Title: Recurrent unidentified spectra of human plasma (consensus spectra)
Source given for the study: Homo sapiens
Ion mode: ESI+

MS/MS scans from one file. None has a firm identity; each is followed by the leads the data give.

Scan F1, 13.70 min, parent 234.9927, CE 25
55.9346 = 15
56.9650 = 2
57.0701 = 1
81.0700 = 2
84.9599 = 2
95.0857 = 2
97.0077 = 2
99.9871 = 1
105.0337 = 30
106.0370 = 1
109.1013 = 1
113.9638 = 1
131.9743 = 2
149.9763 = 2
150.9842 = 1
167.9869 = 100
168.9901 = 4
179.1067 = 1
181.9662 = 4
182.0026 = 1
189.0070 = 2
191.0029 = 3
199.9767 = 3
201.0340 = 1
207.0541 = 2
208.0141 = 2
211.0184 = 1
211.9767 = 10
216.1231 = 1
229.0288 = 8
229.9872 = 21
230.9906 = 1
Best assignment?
Likely inorganic or metal-containing ion. A better scan would help confirm this. Confidence 0.78.

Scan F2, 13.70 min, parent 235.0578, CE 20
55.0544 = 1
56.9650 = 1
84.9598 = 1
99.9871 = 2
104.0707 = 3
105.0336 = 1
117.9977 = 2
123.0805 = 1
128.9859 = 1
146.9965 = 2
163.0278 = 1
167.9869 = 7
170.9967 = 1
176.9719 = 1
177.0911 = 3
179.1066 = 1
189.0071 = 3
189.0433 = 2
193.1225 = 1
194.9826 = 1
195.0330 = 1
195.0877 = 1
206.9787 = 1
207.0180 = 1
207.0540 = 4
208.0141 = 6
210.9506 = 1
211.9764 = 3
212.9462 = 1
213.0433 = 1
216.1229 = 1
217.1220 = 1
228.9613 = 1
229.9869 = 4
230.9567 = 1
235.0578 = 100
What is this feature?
Probably not a sample metabolite as such: calcium adduct ion, CaC7H14N3O2Na+. Confidence 0.60.

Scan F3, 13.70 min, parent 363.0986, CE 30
64.9762 = 1
80.9467 = 3
82.9438 = 1
84.9587 = 1
89.0586 = 1
90.9756 = 5
135.0020 = 2
152.0309 = 2 C5H7NNaO3+
158.9630 = 1
164.9198 = 1
175.0334 = 2
180.0623 = 38 C7H11NNaO3+
181.0657 = 1
206.0239 = 23 C8H9NNaO2S+
207.0271 = 1
222.0431 = 1
232.9279 = 1
247.0504 = 1
248.0346 = 1
248.9590 = 1
250.9386 = 1
293.0561 = 1
321.2101 = 1
335.0670 = 10 C13H16N2NaO5S+ loss of C2H4
339.2204 = 3
363.0984 = 100 C15H20N2NaO5S+ precursor
Annotation?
C15H20N2NaO5S+; most likely C15H20N2O5S as [M+Na]+. No structure assigned. Confidence 0.85.

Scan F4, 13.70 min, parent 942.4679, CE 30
83.0590 = 3
86.0952 = 3
110.0701 = 61
130.0641 = 3
138.0650 = 3
159.0907 = 28 C10H11N2+
165.0761 = 9
169.0751 = 4
170.0590 = 2
195.0867 = 7
201.1224 = 3
224.1173 = 3
228.0970 = 2
246.1078 = 3
251.1283 = 4
279.1232 = 4
288.1336 = 2
296.1498 = 76
297.1532 = 5
306.1186 = 34 C12H20NO8+
307.1198 = 4
316.1284 = 10 C16H18N3O4+
324.1449 = 100
325.1481 = 8
341.1812 = 3
357.1397 = 3
385.1504 = 4
403.1606 = 5
435.1769 = 26
453.1875 = 12
522.2092 = 4
540.2195 = 4
583.2617 = 2
593.2465 = 4
611.2562 = 3
680.2781 = 3
Best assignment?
[M+H]+ of C43H63N11O13; a weak lead is CC(C)CC(NC(=O)C(CC(C)C)NC(=O)C(CO)NC(=O)C(C)NC(=O)C(CO)NC(=O)C(CCC(=O)O)NC(=O)C(Cc1c[nH]c2ccccc12)NC(=O)C(N)Cc1cnc[nH]1)C(=O)O or something close to it. Confidence 0.65.
Chance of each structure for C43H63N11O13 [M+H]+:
  CC(C)CC(NC(=O)C(CC(C)C)NC(=O)C(CO)NC(=O)C(C)NC(=O)C(CO)NC(=O)C(CCC(=O)O)NC(=O)C(Cc1c[nH]c2ccccc12)NC(=O)C(N)Cc1cnc[nH]1)C(=O)O (0.65)
  something else (0.35)

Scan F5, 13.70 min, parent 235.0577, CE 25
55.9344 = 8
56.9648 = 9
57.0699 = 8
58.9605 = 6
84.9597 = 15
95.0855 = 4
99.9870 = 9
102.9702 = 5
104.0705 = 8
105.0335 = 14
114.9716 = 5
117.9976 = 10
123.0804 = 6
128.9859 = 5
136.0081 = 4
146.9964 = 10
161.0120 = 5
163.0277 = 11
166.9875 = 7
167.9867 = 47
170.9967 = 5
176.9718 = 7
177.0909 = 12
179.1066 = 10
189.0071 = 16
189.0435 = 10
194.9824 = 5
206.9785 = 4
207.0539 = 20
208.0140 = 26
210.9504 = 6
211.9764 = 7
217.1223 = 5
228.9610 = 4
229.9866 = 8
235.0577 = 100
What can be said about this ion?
Probably not a sample metabolite as such: calcium adduct ion, CaC7H14N3O2Na+. Confidence 0.60.

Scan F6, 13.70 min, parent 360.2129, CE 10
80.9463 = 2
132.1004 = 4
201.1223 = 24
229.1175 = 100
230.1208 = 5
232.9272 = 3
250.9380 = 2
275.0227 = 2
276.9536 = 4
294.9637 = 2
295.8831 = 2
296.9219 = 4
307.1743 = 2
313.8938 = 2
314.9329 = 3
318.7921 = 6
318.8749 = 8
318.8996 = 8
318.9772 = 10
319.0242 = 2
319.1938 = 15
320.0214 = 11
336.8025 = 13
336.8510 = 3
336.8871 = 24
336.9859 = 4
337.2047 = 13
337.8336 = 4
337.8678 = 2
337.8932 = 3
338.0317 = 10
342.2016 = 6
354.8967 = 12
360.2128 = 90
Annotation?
Ion formula probably C16H30N3O6+. A better scan would help confirm this.

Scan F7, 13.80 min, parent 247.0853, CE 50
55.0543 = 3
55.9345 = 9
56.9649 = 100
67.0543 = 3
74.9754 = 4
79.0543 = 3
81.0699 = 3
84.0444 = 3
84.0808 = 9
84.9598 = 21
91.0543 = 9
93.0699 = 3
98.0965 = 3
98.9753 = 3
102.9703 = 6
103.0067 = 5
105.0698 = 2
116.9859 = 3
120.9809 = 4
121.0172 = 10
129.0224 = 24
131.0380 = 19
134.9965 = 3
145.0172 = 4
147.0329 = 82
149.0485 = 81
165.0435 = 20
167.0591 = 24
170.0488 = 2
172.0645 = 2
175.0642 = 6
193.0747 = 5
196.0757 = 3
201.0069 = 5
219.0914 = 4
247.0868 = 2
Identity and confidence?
Probably not a sample metabolite as such: calcium adduct ion, CaC9H19O5+. Confidence 0.93.

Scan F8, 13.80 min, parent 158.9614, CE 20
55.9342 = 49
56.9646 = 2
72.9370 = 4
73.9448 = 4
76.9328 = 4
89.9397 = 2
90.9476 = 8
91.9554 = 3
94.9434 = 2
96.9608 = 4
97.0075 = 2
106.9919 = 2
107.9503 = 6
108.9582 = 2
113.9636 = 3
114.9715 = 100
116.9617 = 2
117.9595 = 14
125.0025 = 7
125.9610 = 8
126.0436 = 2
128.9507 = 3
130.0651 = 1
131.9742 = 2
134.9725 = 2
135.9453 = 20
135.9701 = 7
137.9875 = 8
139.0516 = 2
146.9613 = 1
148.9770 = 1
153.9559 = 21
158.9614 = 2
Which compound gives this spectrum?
Likely inorganic or metal-containing ion. Confidence 0.80.

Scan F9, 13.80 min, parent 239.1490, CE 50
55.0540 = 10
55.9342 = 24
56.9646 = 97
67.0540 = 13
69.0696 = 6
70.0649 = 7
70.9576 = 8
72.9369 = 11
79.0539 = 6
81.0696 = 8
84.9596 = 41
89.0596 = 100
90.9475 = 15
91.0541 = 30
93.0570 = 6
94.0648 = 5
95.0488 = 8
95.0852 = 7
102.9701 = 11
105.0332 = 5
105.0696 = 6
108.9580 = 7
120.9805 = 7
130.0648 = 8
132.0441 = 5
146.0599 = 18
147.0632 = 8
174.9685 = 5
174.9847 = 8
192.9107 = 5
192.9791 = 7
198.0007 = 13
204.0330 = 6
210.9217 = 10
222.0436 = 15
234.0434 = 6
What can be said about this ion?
[M+H]+ of C10H22O6; a weak lead is pentaethylene glycol, OCCOCCOCCOCCOCCO or something close to it. Some main peaks are unassigned, so the spectrum may be mixed.

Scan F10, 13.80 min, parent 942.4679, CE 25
110.0704 = 28 C5H8N3+
159.0908 = 10 C10H11N2+
165.0762 = 2
195.0868 = 2
201.1225 = 2
296.1499 = 41
297.1533 = 3
306.1186 = 10 C12H20NO8+
316.1285 = 5 C16H18N3O4+
324.1448 = 100
325.1481 = 7
341.1813 = 3
357.1397 = 2
359.1918 = 2
375.1500 = 2
385.1505 = 2
403.1607 = 4
435.1769 = 23
436.1804 = 2
452.2136 = 2
453.1875 = 22
454.1912 = 2
456.1872 = 2
470.2239 = 2
488.2344 = 2
522.2091 = 3
540.2197 = 7
583.2619 = 3
593.2464 = 8
611.2567 = 10
680.2783 = 5
698.2890 = 7 C31H40N9O10+
783.3780 = 2
793.3626 = 4 C37H49N10O10+
811.3728 = 4
942.4679 = 6 C43H64N11O13+ precursor
What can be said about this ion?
[M+H]+ of C43H63N11O13; a weak lead is CC(C)CC(NC(=O)C(CC(C)C)NC(=O)C(CO)NC(=O)C(C)NC(=O)C(CO)NC(=O)C(CCC(=O)O)NC(=O)C(Cc1c[nH]c2ccccc12)NC(=O)C(N)Cc1cnc[nH]1)C(=O)O or something close to it. A better scan would help confirm this. Confidence 0.61.
Chance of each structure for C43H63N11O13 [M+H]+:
  CC(C)CC(NC(=O)C(CC(C)C)NC(=O)C(CO)NC(=O)C(C)NC(=O)C(CO)NC(=O)C(CCC(=O)O)NC(=O)C(Cc1c[nH]c2ccccc12)NC(=O)C(N)Cc1cnc[nH]1)C(=O)O (0.61)
  something else (0.39)

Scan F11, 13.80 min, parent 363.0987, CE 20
80.9469 = 1
90.9756 = 1
158.9631 = 1
175.0333 = 1
180.0625 = 7 C7H11NNaO3+
187.0357 = 1
206.0241 = 3 C8H9NNaO2S+
232.9279 = 1
363.0982 = 100 C15H20N2NaO5S+ precursor
What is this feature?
C15H20N2NaO5S+; most likely C15H20N2O5S as [M+Na]+. No structure assigned. Confidence 0.85.

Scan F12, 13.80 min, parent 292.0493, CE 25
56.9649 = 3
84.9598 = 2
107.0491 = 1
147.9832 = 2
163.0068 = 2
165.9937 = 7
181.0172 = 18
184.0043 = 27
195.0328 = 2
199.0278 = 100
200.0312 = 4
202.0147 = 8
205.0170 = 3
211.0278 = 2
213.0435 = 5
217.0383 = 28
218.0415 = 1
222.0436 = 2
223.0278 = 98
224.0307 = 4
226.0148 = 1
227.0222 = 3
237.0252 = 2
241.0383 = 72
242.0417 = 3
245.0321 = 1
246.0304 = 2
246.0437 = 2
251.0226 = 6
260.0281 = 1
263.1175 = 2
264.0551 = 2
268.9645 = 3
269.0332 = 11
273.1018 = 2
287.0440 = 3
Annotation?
Likely metal adduct ion. Confidence 0.64.

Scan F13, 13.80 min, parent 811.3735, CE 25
70.0652 = 72 C4H8N+
72.0809 = 18 C4H10N+
110.0713 = 69 C5H8N3+
157.0971 = 18 C7H13N2O2+
159.0917 = 13 C10H11N2+
167.0814 = 25 C8H11N2O2+
169.1334 = 8 C9H17N2O+
184.0732 = 9
185.0919 = 33 C8H13N2O3+
224.1181 = 9 C14H14N3+
251.1499 = 9
254.1499 = 12 C12H20N3O3+
266.1500 = 14 C13H20N3O3+
296.1505 = 36 C16H18N5O+
316.1290 = 8 C16H18N3O4+
320.1715 = 12 C15H22N5O3+
324.1454 = 100 C17H18N5O2+
325.1491 = 10
338.1823 = 16 C15H24N5O4+
341.1820 = 9 C15H25N4O5+
435.1776 = 22
453.1885 = 18
496.2507 = 10
540.2187 = 9
593.2473 = 15 C28H33N8O7+
611.2563 = 16 C28H35N8O8+
625.2938 = 20 C26H41N8O10+
680.2780 = 38 C31H38N9O9+
681.2814 = 8
682.3295 = 8 C32H44N9O8+
698.2884 = 25 C31H40N9O10+
765.3678 = 14 C36H49N10O9+ loss of CH2O2
783.3777 = 27 C36H51N10O10+ loss of CO
793.3623 = 35 C37H49N10O10+ loss of H2O
794.3656 = 8
811.3724 = 34 C37H51N10O11+ precursor
Best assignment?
C37H51N10O11+; most likely C37H50N10O11 as [M+H]+. No structure assigned. A better scan would help confirm this. Confidence 0.80.

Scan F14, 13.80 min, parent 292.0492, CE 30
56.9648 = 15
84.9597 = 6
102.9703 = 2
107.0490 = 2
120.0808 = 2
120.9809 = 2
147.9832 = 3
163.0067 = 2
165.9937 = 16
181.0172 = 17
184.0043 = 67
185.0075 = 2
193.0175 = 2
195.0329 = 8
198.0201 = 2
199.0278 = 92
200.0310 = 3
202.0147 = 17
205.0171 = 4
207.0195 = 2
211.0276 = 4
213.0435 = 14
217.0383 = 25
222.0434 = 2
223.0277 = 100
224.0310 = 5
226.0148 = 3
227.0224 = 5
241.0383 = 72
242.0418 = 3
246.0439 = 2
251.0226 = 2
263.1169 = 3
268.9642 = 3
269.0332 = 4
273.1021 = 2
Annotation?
Likely metal adduct ion. Confidence 0.64.

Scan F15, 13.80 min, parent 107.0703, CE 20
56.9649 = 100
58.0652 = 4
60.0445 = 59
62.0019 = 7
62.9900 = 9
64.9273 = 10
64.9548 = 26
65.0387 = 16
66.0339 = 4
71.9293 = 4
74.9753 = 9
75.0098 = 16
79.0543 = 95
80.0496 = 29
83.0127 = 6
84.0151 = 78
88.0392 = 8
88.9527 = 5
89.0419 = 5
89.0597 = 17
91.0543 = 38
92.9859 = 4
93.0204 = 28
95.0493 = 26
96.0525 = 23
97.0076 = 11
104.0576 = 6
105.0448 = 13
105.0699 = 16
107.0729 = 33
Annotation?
C4H11O3+; most likely C4H10O3 as [M+H]+. No structure assigned.

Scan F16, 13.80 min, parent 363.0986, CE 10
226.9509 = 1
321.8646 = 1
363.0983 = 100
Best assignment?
The ion is C15H20N2NaO5S+. A better scan would help confirm this.
